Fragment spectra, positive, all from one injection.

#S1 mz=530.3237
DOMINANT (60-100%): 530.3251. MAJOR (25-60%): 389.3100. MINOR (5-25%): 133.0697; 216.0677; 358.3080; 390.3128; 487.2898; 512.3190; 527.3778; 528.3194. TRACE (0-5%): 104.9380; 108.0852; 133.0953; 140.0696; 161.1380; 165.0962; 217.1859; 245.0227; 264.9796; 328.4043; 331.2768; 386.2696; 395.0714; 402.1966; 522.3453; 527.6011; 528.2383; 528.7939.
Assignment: Neutral losses: H2O to 512.3190, C2H8NO4P to 389.3100. Main product ions: 512.3190 C27H47NO6P+, 389.3100 C25H41O3+. Tentatively the lipid LPE 22:4 (C27H48NO7P, [M+H]+). (p = 0.58). Retention 261 s.

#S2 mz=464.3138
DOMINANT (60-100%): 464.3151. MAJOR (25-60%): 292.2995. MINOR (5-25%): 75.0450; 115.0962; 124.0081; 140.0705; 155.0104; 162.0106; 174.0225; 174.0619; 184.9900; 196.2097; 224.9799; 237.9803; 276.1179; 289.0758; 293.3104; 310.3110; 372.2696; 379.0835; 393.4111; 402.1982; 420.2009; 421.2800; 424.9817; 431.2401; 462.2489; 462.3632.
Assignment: Tentatively the lipid LPE O-18:2 (C23H46NO6P, [M+H]+). A better scan would help confirm this. (p = 0.54). Retention 270 s.

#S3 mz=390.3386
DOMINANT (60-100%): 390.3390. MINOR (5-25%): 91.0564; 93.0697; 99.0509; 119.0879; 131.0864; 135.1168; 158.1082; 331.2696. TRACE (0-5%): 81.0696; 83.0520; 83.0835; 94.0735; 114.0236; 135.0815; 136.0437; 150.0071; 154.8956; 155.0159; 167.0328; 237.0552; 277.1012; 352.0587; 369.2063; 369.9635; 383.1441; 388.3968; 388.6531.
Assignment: Peaks explained: 119.0879 C9H11+, 93.0697 C7H9+, 91.0564 C7H7+. Best ion formula, uncertain: C25H44NO2+. Retention 271 s.

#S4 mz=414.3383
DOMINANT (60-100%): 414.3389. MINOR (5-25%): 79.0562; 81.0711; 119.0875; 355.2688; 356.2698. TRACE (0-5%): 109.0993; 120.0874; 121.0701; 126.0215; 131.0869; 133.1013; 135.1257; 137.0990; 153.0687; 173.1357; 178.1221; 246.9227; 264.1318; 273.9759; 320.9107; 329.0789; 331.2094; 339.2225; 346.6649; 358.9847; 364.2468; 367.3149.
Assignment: Neutral losses: C3H9N to 355.2688. Best ion formula, uncertain: C27H44NO2+. Retention 270 s.

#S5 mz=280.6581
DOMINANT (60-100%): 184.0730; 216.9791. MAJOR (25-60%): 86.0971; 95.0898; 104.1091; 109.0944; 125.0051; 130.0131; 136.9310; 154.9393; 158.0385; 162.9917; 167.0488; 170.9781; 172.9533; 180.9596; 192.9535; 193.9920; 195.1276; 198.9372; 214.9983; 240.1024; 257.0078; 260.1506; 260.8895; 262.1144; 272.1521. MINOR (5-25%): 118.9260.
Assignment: Formula: undetermined. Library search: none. Retention 262 s.

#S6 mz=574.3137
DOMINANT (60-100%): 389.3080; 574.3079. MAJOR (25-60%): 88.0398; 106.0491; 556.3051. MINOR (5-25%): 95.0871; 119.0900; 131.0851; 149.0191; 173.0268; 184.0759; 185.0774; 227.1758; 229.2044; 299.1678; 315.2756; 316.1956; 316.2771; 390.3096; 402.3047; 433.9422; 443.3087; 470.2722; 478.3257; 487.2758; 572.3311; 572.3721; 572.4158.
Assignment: Neutral losses: H2O to 556.3051. Low-mass fragments fit 95.0871 C7H11+, 88.0398 C3H6NO2+. Formula: undetermined. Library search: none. Retention 262 s.

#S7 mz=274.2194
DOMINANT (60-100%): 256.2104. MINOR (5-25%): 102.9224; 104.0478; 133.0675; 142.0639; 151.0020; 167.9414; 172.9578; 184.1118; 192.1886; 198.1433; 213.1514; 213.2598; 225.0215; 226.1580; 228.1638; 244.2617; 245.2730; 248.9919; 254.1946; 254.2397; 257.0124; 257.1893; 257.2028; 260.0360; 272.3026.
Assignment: Neutral losses: H2O to 256.2104. Best ion formula, uncertain: C18H28NO+. A better scan would help confirm this. (p = 0.89). Retention 268 s.

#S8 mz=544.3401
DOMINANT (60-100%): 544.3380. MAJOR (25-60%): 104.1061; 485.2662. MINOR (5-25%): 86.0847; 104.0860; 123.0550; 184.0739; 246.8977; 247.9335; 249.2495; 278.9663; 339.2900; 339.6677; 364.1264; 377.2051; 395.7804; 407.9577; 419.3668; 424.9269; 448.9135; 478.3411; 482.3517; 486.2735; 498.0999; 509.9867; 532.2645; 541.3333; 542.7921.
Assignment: Neutral losses: C3H9N to 485.2662. Best ion formula, uncertain: C26H52NNaO7P+. A better scan would help confirm this. Retention 264 s.

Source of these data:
Organism or sample type: Mus musculus
Mass spectrometer: Bruker impact HD (Q-TOF)
Preparation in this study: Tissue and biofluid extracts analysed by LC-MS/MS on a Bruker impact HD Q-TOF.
Treatment: saline (vehicle control)
Time: embryonic day 17.5
Material: fetal brain
Project: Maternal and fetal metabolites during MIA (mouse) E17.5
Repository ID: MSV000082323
